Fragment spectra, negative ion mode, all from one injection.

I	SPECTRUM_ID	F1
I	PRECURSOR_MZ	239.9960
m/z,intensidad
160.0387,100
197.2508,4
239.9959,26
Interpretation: Precursor loses SO3 to 160.0387. Likely formula C9H7NO5S ([M-H]-, ion C9H6NO5S-). Eluted at 85 s. Energy setting: 30.

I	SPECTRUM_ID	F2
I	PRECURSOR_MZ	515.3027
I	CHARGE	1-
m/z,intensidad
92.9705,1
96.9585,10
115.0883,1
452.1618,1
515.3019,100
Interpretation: Ion formula probably C27H47O7S-. Class: Steroids and steroid derivatives. Eluted at 92 s. Energy setting: 30.
Candidates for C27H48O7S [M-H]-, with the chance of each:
- CC(CO)CCCC(C)C1CCC2C3C(O)CC4C(O)C(OS(=O)(=O)O)CCC4(C)C3CCC12C, p=0.30
- something else, p=0.70

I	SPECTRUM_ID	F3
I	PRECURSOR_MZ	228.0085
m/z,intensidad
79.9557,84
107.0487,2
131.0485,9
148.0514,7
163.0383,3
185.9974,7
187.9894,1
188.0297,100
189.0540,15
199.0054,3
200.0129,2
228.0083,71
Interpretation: Likely multiply charged ion. This ion alone may not settle the call. Eluted at 91 s. Energy setting: 30.

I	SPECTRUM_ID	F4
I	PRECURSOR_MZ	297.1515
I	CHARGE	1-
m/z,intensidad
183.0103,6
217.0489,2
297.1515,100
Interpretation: Likely formula C16H26O3S ([M-H]-, ion C16H25O3S-). Class: Benzene and substituted derivatives. This scan alone may not settle the call. Eluted at 82 s. Energy setting: 30.
Candidates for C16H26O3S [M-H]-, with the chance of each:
- 4-decan-3-ylbenzenesulfonic acid, CCCCCCCC(CC)c1ccc(S(=O)(=O)O)cc1, p=0.17
- 4-decan-2-ylbenzenesulfonic acid, CCCCCCCCC(C)c1ccc(S(=O)(=O)O)cc1, p=0.06
- 4-decylbenzenesulfonic acid, CCCCCCCCCCc1ccc(S(=O)(=O)O)cc1, p=0.04
- 4-decan-5-ylbenzenesulfonic acid, CCCCCC(CCCC)c1ccc(S(=O)(=O)O)cc1, p=0.04
- C10-LAS, CCCCCCC(CCC)c1ccc(S(=O)(=O)O)cc1, p=0.03
- something else, p=0.66

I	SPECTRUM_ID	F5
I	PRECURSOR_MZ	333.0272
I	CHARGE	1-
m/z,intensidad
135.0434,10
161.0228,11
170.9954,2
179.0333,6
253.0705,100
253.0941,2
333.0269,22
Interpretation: Ion formula C12H13O9S-; adduct and structure open. This scan alone may not settle the call. Eluted at 86 s. Energy setting: 30.

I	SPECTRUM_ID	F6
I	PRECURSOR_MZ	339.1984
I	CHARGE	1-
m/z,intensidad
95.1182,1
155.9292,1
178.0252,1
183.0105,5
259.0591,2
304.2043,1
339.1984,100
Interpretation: Likely formula C19H32O3S ([M-H]-, ion C19H31O3S-). This scan alone may not settle the call. Eluted at 77 s. Energy setting: 30.
Candidates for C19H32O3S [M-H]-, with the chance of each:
- 4-tridecylbenzenesulfonic acid, CCCCCCCCCCCCCc1ccc(S(=O)(=O)O)cc1, p=0.34
- 4-tridecan-3-ylbenzenesulfonic acid, CCCCCCCCCCC(CC)c1ccc(S(=O)(=O)O)cc1, p=0.03
- something else, p=0.63

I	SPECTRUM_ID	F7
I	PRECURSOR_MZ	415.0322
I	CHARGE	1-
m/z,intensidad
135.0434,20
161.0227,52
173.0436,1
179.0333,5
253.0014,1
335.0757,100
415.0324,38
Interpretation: Fragment formulas: 179.0333 C9H7O4-, 161.0227 C9H5O3-, 135.0434 C8H7O2-. Ion formula probably C16H15O11S-. Eluted at 81 s. Energy setting: 30.

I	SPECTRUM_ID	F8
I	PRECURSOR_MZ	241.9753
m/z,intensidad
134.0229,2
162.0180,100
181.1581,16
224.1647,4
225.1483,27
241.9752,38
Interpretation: Precursor loses SO3 to 162.0180. Ion formula probably C8H4NO6S-. The spectrum may be mixed. Eluted at 86 s. Energy setting: 30.
Candidates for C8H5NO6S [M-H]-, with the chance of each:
- (2,3-dioxo-1H-indol-5-yl) hydrogen sulfate, O=C1Nc2ccc(OS(=O)(=O)O)cc2C1=O, p=0.16
- (1,3-dioxoisoindol-2-yl) hydrogen sulfate, O=C1c2ccccc2C(=O)N1OS(=O)(=O)O, p=0.06
- O=C1NC(=O)c2cc(OS(=O)(=O)O)ccc21 (in silico), p=0.03
- something else, p=0.75

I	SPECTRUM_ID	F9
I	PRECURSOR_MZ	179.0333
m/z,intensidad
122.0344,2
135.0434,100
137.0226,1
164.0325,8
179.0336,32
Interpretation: Precursor loses CO2 to 135.0434. Likely formula C9H8O4 ([M-H]-, ion C9H7O4-). The spectrum may be mixed. Eluted at 98 s. Energy setting: 30.
Candidates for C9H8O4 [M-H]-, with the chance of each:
- Caffeic acid, O=C(O)C=Cc1ccc(O)c(O)c1, p=0.11
- something else, p=0.89

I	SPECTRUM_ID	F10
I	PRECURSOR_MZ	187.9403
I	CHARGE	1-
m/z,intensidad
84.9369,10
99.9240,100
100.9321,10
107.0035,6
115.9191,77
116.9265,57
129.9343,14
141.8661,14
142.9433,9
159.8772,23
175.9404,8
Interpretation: Likely inorganic or metal-containing ion. Eluted at 93 s. Energy setting: 30.

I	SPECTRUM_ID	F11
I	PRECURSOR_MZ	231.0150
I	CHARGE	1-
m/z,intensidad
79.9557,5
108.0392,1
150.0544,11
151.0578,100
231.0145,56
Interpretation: Precursor loses SO3 to 151.0578. Ion formula C8H8NO5S-; adduct and structure open. The selected precursor is its M+1 isotope peak. Eluted at 89 s. Energy setting: 30.

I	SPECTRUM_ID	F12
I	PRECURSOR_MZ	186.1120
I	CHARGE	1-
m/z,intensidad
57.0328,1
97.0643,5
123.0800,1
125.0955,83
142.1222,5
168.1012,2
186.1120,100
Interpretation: [M-H]- of C9H17NO3; best candidate, uncertain: 9-amino-9-oxononanoic acid, NC(=O)CCCCCCCC(=O)O. Class: Fatty Acyls. Eluted at 92 s. Energy setting: 30.
Candidates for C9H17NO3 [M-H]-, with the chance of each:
- 9-amino-9-oxononanoic acid, NC(=O)CCCCCCCC(=O)O, p=0.62
- 8-amino-2-methyl-8-oxooctanoic acid, CC(CCCCCC(N)=O)C(=O)O, p=0.04
- something else, p=0.34

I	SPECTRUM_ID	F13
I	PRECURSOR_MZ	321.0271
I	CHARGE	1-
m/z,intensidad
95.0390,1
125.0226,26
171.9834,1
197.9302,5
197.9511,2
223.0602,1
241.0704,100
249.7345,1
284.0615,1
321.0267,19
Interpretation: Peaks explained: 241.0704 C11H13O6-, 125.0226 C6H5O3-. Ion formula probably C11H13O9S-. Eluted at 86 s. Energy setting: 30.

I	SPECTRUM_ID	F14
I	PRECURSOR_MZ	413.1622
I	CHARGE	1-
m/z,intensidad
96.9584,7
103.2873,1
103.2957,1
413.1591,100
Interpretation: [M+HCOO]- of C19H28O5S; best candidate, uncertain: dehydroepiandrosterone sulfate, CC12CCC3C(CC=C4CC(OS(=O)(=O)O)CCC43C)C1CCC2=O. Class: Steroids and steroid derivatives. This ion alone may not settle the call. Eluted at 92 s. Energy setting: 30.

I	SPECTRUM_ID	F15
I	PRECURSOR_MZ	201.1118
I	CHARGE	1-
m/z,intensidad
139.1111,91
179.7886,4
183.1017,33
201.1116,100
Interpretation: Peaks explained: 183.1017 C10H15O3-, 139.1111 C9H15O-. Likely formula C10H18O4 ([M-H]-, ion C10H17O4-). Eluted at 88 s. Energy setting: 30.
Candidates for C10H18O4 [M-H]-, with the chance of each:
- Sebacic acid, O=C(O)CCCCCCCCC(=O)O, p=0.41
- 9-hydroxy-10-oxodecanoic acid, O=CC(O)CCCCCCCC(=O)O, p=0.04
- something else, p=0.55

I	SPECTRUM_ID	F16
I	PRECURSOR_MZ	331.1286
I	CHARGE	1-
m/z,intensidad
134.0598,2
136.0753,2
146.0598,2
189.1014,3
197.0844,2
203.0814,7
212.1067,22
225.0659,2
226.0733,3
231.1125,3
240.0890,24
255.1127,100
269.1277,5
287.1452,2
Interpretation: Ion formula probably C17H19N2O5-. Eluted at 93 s. Energy setting: 30.

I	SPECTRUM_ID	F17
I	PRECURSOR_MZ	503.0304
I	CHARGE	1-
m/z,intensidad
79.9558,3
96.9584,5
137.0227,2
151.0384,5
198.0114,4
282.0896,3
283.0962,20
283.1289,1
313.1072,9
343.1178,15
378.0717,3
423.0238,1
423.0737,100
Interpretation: Main product ions: 151.0384 C8H7O3-, 96.9584 HO4S-. Ion formula C19H19O12S2-; adduct and structure open. Eluted at 91 s. Energy setting: 30.

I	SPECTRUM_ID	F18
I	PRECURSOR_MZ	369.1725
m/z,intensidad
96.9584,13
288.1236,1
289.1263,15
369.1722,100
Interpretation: Ion formula probably C19H29O5S-. Eluted at 86 s. Energy setting: 30.

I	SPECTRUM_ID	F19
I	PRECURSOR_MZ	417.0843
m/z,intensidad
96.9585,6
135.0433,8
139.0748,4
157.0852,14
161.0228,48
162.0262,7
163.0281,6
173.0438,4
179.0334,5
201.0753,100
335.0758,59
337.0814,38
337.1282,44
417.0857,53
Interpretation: Ranked ion formulas (unconfirmed): C19H18N2O7P- (score 0.08, explains 80%). Eluted at 83 s. Energy setting: 30.

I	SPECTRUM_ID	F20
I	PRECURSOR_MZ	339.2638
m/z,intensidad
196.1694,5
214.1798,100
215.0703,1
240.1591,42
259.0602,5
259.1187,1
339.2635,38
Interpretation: Assigned ions: 240.1591 C13H22NO3-, 214.1798 C12H24NO2-, 196.1694 C12H22NO-. [M-H]- of C19H36N2O3; probably CUDA (internal standard), O=C(O)CCCCCCCCCCCNC(=O)NC1CCCCC1 or a near isomer. Eluted at 73 s. Energy setting: 30.
Candidates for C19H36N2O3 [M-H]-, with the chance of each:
- CUDA (internal standard), O=C(O)CCCCCCCCCCCNC(=O)NC1CCCCC1, p=0.75
- something else, p=0.25

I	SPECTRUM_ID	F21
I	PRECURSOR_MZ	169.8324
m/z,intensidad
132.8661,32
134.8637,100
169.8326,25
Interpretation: Likely inorganic or metal-containing ion. This scan alone may not settle the call. Eluted at 93 s. Energy setting: 30.

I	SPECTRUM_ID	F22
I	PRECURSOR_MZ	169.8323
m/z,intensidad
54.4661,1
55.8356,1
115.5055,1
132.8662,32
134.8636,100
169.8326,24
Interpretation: Likely inorganic or metal-containing ion. This scan alone may not settle the call. Eluted at 87 s. Energy setting: 30.

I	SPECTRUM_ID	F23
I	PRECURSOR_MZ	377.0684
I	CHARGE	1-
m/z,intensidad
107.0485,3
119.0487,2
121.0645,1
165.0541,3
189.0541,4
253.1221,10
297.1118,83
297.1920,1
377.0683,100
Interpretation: Likely formula C18H18O7S ([M-H]-, ion C18H17O7S-). Eluted at 91 s. Energy setting: 30.

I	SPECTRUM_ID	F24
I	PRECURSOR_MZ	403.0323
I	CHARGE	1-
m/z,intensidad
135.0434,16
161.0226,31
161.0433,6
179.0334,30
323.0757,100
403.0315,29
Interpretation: Fragments: 179.0334 C9H7O4-, 161.0433 C6H9O5-, 161.0226 C9H5O3-, 135.0434 C8H7O2-. Ion formula probably C15H15O11S-. Eluted at 85 s. Energy setting: 30.

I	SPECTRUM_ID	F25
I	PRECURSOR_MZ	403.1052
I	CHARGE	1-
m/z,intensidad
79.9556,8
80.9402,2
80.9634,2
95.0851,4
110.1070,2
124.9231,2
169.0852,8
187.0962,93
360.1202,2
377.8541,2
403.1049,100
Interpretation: Ranked ion formulas (unconfirmed): C17H23O9S- (score 0.88, explains 56%). If right, neutral C17H24O9S, [M-H]-. Eluted at 76 s. Energy setting: 30.

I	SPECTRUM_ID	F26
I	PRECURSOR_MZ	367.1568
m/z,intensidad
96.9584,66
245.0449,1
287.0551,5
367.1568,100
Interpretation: [M-H]- of C19H28O5S; best candidate, uncertain: dehydroepiandrosterone sulfate, CC12CCC3C(CC=C4CC(OS(=O)(=O)O)CCC43C)C1CCC2=O. Class: Steroids and steroid derivatives. Eluted at 83 s. Energy setting: 30.
Candidates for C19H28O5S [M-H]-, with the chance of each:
- dehydroepiandrosterone sulfate, CC12CCC3C(CC=C4CC(OS(=O)(=O)O)CCC43C)C1CCC2=O, p=0.58
- CC1CC2C(CC=C3CC(OS(=O)(=O)O)CCC32C)C2CCC(=O)C12, p=0.07
- CC12CCCCC1=CCC1C2CCC2(COS(=O)(=O)O)C(=O)CCC12, p=0.04
- something else, p=0.31

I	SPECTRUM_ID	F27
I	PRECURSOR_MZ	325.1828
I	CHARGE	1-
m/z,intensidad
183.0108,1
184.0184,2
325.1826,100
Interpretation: Tentatively 4-dodecan-2-ylbenzenesulfonic acid, CCCCCCCCCCC(C)c1ccc(S(=O)(=O)O)cc1 or a related isomer (C18H30O3S, [M-H]-). Class: Benzene and substituted derivatives. Eluted at 81 s. Energy setting: 30.
Candidates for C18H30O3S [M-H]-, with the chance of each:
- 4-dodecan-2-ylbenzenesulfonic acid, CCCCCCCCCCC(C)c1ccc(S(=O)(=O)O)cc1, p=0.38
- 4-dodecan-3-ylbenzenesulfonic acid, CCCCCCCCCC(CC)c1ccc(S(=O)(=O)O)cc1, p=0.10
- something else, p=0.52

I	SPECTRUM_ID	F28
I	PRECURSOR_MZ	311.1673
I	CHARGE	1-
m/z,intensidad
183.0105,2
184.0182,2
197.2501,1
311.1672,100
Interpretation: Ion formula probably C17H27O3S-. Class: Benzene and substituted derivatives. Eluted at 83 s. Energy setting: 30.
Candidates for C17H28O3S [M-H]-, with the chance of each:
- 4-undecan-2-ylbenzenesulfonic acid, CCCCCCCCCC(C)c1ccc(S(=O)(=O)O)cc1, p=0.28
- 4-undecylbenzenesulfonic acid, CCCCCCCCCCCc1ccc(S(=O)(=O)O)cc1, p=0.09
- 4-(7-methyldecan-2-yl)benzenesulfonic acid, CCCC(C)CCCCC(C)c1ccc(S(=O)(=O)O)cc1, p=0.03
- something else, p=0.60

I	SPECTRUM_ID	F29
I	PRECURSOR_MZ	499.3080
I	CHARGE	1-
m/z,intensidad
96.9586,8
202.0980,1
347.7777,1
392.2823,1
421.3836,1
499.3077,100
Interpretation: Likely formula C27H48O6S ([M-H]-, ion C27H47O6S-). Class: Steroids and steroid derivatives. Eluted at 91 s. Energy setting: 30.
Candidates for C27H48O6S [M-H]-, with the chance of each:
- CC(C)CCCC(C)C1CCC2C3CC(O)C4(O)CC(OS(=O)(=O)O)CCC4(C)C3CCC12C, p=0.27
- CC(C)C(CCC(C)C1CCC2C3C(O)CC4CC(O)CCC4(C)C3CCC12C)OS(=O)(=O)O, p=0.08
- CCC1C(O)C2C3CCC(C(C)CCC(C)OS(=O)(=O)O)C3(C)CCC2C2(C)CCC(O)CC12, p=0.06
- CC(CCC(O)(OS(=O)(=O)O)C(C)C)C1CCC2C3C(O)CC4CCCCC4(C)C3CCC12C, p=0.06
- CC(C)C(CCC(C)C1CCC2C3CCC4C(O)CC(O)CC4(C)C3CCC12C)OS(=O)(=O)O, p=0.04
- something else, p=0.49

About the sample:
Species: Homo sapiens
Mass spectrometer: Thermo Q Exactive Plus Orbitrap
Study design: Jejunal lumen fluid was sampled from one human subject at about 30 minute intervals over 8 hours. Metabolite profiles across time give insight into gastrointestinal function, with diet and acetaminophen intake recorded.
Sample: time: time point 12; method: HILIC, negative mode; material: jejunum lumen supernatant; factor: Time point 12
Project: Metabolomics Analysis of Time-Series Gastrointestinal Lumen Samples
